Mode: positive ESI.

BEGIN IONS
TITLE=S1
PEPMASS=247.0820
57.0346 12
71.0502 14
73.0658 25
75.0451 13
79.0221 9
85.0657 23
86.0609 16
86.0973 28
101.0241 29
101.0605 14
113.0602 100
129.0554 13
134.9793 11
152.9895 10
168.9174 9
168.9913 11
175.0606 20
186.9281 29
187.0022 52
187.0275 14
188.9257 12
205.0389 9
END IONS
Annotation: Precursor loses C6H10O4 to 101.0241, C6H8O6 to 71.0502. Fragments with one fitting formula: 129.0554 C6H9O3+, 113.0602 C6H9O2+, 101.0605 C5H9O2+, 101.0241 C4H5O3+, 86.0609 C4H8NO+, 85.0657 C5H9O+, 75.0451 C3H7O2+. Formula: undetermined. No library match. Eluted at 2.2 min.

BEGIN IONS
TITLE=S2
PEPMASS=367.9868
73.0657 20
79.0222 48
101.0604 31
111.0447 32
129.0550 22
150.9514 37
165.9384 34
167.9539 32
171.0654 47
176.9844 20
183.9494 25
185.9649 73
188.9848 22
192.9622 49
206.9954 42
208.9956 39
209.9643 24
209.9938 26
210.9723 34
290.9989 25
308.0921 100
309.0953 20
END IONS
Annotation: Reads as iron adduct ion (FeC10H16O9S+). Eluted at 2.2 min.

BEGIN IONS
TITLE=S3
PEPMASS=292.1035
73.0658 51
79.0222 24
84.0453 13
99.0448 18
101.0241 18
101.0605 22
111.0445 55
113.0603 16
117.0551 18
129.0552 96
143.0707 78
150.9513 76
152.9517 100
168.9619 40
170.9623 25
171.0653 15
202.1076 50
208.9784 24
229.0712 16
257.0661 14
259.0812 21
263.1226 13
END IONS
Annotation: Fragments with one fitting formula: 143.0707 C7H11O3+, 129.0552 C6H9O3+, 117.0551 C5H9O3+, 113.0603 C6H9O2+, 111.0445 C6H7O2+, 101.0605 C5H9O2+, 101.0241 C4H5O3+, 99.0448 C5H7O2+, 84.0453 C4H6NO+. Formula: undetermined. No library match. Eluted at 2.2 min.

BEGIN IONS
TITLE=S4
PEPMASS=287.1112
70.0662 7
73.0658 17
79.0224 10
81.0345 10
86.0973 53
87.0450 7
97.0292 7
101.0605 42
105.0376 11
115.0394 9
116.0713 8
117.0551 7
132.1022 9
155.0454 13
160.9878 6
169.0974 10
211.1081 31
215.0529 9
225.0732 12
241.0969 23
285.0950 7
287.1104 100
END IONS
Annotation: Fragments with one fitting formula: 155.0454 C6H7N2O3+, 132.1022 C6H14NO2+, 117.0551 C5H9O3+, 116.0713 C5H10NO2+, 115.0394 C5H7O3+, 101.0605 C5H9O2+, 97.0292 C5H5O2+, 87.0450 C4H7O2+, 86.0973 C5H12N+, 81.0345 C5H5O+. Possible markers: 86.0973 (leucine or isoleucine immonium). Formula: undetermined. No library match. Eluted at 2.2 min.

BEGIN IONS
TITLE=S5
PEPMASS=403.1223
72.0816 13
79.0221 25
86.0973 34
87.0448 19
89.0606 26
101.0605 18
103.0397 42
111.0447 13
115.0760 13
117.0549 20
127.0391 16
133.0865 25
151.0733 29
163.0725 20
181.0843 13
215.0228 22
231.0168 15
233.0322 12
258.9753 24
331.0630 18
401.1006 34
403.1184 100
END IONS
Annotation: Fragments with one fitting formula: 133.0865 C6H13O3+, 117.0549 C5H9O3+, 115.0760 C6H11O2+, 111.0447 C6H7O2+, 103.0397 C4H7O3+, 101.0605 C5H9O2+, 89.0606 C4H9O2+, 87.0448 C4H7O2+, 86.0973 C5H12N+, 72.0816 C4H10N+. Possible markers: 133.0865 (polyethylene glycol unit), 89.0606 (polyethylene glycol unit), 86.0973 (leucine or isoleucine immonium). Formula: undetermined. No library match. Eluted at 2.2 min.

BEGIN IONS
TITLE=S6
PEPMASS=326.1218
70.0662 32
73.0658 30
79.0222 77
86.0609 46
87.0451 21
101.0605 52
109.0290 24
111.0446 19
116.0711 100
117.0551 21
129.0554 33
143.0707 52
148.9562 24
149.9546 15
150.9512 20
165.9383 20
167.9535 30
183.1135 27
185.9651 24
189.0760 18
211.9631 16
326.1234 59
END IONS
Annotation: Fragments with one fitting formula: 143.0707 C7H11O3+, 129.0554 C6H9O3+, 117.0551 C5H9O3+, 116.0711 C5H10NO2+, 111.0446 C6H7O2+, 109.0290 C6H5O2+, 101.0605 C5H9O2+, 87.0451 C4H7O2+, 86.0609 C4H8NO+. Formula: undetermined. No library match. Eluted at 2.3 min.

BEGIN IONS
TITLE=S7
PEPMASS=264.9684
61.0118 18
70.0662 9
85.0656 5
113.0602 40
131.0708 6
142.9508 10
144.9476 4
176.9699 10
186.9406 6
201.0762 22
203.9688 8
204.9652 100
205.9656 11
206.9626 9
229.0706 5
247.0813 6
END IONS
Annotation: Formula: undetermined. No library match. Eluted at 2.3 min.

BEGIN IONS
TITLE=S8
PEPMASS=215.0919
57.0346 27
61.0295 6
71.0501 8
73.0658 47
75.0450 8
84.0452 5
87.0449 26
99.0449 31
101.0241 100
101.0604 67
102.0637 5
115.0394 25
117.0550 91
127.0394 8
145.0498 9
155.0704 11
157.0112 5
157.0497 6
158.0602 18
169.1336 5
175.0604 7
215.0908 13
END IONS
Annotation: Tentative composition C10H15O5+. A better scan would help confirm this. Eluted at 2.3 min.
Peak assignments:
215.0908: precursor
175.0604: C7H11O5+ loss of C3H4
157.0497: C7H9O4+ loss of C3H6O
155.0704: C8H11O3+ loss of C2H4O2
145.0498: C6H9O4+ loss of C4H6O
127.0394: C6H7O3+ loss of C4H8O2
117.0550: C5H9O3+ loss of C5H6O2
115.0394: C5H7O3+
101.0604: C5H9O2+
101.0241: C4H5O3+
99.0449: C5H7O2+
87.0449: C4H7O2+
75.0450: C3H7O2+
73.0658: C4H9O+
71.0501: C4H7O+
61.0295: C2H5O2+
57.0346: C3H5O+

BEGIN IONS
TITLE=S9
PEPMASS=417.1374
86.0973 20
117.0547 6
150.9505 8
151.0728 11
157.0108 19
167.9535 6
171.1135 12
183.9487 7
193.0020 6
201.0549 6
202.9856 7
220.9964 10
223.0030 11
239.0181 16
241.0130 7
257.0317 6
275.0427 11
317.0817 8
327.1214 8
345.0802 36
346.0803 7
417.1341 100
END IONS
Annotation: Fragments with one fitting formula: 171.1135 C8H15N2O2+, 117.0547 C5H9O3+, 86.0973 C5H12N+. Possible markers: 86.0973 (leucine or isoleucine immonium). Formula: undetermined. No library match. Eluted at 2.3 min.

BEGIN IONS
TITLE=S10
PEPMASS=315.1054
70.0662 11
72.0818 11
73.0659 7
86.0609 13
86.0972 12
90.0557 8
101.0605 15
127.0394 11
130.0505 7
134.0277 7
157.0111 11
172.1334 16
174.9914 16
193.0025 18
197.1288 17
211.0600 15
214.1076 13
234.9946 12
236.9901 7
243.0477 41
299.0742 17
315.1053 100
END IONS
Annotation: Fragments with one fitting formula: 130.0505 C5H8NO3+, 127.0394 C6H7O3+, 101.0605 C5H9O2+, 90.0557 C3H8NO2+, 86.0972 C5H12N+, 86.0609 C4H8NO+. Possible markers: 86.0972 (leucine or isoleucine immonium). Formula: undetermined. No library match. Eluted at 2.3 min.

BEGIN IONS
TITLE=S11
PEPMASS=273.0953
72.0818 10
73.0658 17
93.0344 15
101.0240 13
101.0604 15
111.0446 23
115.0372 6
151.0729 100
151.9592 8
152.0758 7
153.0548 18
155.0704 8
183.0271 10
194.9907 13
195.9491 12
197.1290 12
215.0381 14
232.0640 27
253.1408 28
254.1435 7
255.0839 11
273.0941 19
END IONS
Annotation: Fragments with one fitting formula: 111.0446 C6H7O2+, 101.0604 C5H9O2+, 101.0240 C4H5O3+, 93.0344 C6H5O+. Formula: undetermined. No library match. Eluted at 2.3 min.

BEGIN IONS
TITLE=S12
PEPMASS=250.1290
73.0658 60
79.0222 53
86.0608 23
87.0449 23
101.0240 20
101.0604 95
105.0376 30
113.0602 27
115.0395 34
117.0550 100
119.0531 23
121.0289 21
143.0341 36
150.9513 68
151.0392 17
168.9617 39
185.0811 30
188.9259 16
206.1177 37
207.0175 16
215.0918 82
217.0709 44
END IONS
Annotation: Tentative composition C10H20NO6+. A better scan would help confirm this. Eluted at 2.3 min.
Peak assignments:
215.0918: C10H15O5+ loss of H2O + NH3
185.0811: C9H13O4+ loss of CH7NO2
151.0392: C8H7O3+ loss of C2H13NO3
121.0289: C7H5O2+
117.0550: C5H9O3+
115.0395: C5H7O3+
113.0602: C6H9O2+
101.0604: C5H9O2+
101.0240: C4H5O3+
87.0449: C4H7O2+
73.0658: C4H9O+

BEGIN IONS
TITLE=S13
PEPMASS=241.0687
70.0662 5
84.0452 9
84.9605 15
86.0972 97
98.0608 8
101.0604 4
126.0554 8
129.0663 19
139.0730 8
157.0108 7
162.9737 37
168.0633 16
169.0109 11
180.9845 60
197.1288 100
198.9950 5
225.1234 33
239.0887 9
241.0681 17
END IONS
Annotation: Fragments with one fitting formula: 129.0663 C5H9N2O2+, 98.0608 C5H8NO+, 84.0452 C4H6NO+. Formula: undetermined. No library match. Eluted at 2.3 min.

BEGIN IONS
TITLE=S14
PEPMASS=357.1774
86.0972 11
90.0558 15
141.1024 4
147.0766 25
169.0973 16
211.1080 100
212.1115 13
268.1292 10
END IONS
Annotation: Fragments with one fitting formula: 147.0766 C5H11N2O3+, 90.0558 C3H8NO2+, 86.0972 C5H12N+. Candidate ion formulas, none certain: C15H25N4O6+ (score 0.23, explains 89%); C13H30N2O7P+ (score 0.15, explains 70%). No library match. Eluted at 2.3 min.

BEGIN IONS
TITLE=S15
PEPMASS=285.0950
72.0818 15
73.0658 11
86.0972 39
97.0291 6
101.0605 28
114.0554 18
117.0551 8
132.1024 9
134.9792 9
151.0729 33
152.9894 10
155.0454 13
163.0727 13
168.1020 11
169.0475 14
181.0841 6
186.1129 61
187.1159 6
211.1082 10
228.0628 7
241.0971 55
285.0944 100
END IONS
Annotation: Fragments with one fitting formula: 155.0454 C6H7N2O3+, 132.1024 C6H14NO2+, 117.0551 C5H9O3+, 114.0554 C5H8NO2+, 101.0605 C5H9O2+, 97.0291 C5H5O2+. Formula: undetermined. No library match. Eluted at 2.3 min.

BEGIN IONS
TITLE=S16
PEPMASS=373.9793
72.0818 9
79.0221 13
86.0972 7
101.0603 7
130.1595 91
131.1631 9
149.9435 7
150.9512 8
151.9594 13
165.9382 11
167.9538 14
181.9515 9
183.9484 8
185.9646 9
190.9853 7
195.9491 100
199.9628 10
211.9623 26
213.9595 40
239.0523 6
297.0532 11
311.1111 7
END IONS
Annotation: Fragments with one fitting formula: 130.1595 C8H20N+, 101.0603 C5H9O2+, 86.0972 C5H12N+. Formula: undetermined. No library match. Eluted at 2.3 min.

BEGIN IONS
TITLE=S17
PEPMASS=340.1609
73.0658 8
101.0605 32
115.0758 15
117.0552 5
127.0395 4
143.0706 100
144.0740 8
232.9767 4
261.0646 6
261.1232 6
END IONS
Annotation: Tentative composition C13H26NO9+. This ion alone may not settle the call. Eluted at 2.3 min.
Peak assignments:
143.0706: C7H11O3+
127.0395: C6H7O3+
117.0552: C5H9O3+
115.0758: C6H11O2+
101.0605: C5H9O2+
73.0658: C4H9O+

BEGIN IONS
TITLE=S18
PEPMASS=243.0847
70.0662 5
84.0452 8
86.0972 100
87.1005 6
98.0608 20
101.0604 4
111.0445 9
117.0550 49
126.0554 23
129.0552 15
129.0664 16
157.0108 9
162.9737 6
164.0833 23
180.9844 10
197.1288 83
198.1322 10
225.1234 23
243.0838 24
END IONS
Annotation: Fragments with one fitting formula: 129.0552 C6H9O3+, 126.0554 C6H8NO2+, 117.0550 C5H9O3+, 98.0608 C5H8NO+, 84.0452 C4H6NO+. Formula: undetermined. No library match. Eluted at 2.3 min.

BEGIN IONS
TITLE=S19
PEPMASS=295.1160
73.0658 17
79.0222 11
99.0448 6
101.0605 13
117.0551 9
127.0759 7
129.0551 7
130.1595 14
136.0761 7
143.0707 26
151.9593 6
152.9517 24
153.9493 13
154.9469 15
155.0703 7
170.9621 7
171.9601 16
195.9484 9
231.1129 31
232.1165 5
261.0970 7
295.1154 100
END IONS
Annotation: Fragments with one fitting formula: 143.0707 C7H11O3+, 136.0761 C8H10NO+, 129.0551 C6H9O3+, 127.0759 C7H11O2+, 117.0551 C5H9O3+, 101.0605 C5H9O2+, 99.0448 C5H7O2+, 73.0658 C4H9O+. Possible markers: 136.0761 (tyrosine immonium). Formula: undetermined. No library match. Eluted at 2.4 min.

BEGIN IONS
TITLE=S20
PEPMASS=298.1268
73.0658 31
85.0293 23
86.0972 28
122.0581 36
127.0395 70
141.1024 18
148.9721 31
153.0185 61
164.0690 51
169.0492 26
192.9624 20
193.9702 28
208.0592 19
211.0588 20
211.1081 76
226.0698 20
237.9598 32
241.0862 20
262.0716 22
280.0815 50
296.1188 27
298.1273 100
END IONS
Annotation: Fragments with one fitting formula: 127.0395 C6H7O3+, 86.0972 C5H12N+, 85.0293 C4H5O2+, 73.0658 C4H9O+. Possible markers: 86.0972 (leucine or isoleucine immonium). Formula: undetermined. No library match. Eluted at 2.4 min.

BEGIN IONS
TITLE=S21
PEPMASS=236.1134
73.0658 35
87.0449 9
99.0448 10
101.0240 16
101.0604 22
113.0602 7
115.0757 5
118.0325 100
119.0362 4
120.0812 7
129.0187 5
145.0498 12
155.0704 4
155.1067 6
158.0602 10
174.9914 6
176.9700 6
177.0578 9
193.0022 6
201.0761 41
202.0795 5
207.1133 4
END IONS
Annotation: C9H18NO6+; most likely C9H14O6 as [M+NH4]+. No structure assigned. Eluted at 2.4 min.
Peak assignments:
201.0761: C9H13O5+ loss of H2O + NH3
155.0704: C8H11O3+ loss of CH7NO3
145.0498: C6H9O4+ loss of C3H9NO2
129.0187: C5H5O4+
115.0757: C6H11O2+
113.0602: C6H9O2+
101.0604: C5H9O2+
101.0240: C4H5O3+
99.0448: C5H7O2+
87.0449: C4H7O2+
73.0658: C4H9O+

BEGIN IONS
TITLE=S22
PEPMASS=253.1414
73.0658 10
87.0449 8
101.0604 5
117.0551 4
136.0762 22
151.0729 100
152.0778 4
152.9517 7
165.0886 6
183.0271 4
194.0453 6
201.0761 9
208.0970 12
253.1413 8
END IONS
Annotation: Fragments with one fitting formula: 87.0449 C4H7O2+, 73.0658 C4H9O+. Formula: undetermined. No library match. Eluted at 2.4 min.

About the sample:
Source: Fusarium fujikuroi
Acquired on: Q Exactive
Study design: Fusarium fujikuroi was grown in high- or low-nitrogen ICI medium, with or without conditioned medium from Ralstonia solanacearum GMI1000 or its ralsolamycin-deficient ΔrmyA mutant. The study asks how the bacterial lipopeptide ralsolamycin changes fungal secondary metabolite production.
Material: culture extract
Treatment: conditioned medium of R. solanacearum GMI1000 (ralsolamycin producer)
Medium: low-nitrogen ICI medium (6 mM NH4NO3)
Study: Fusarium
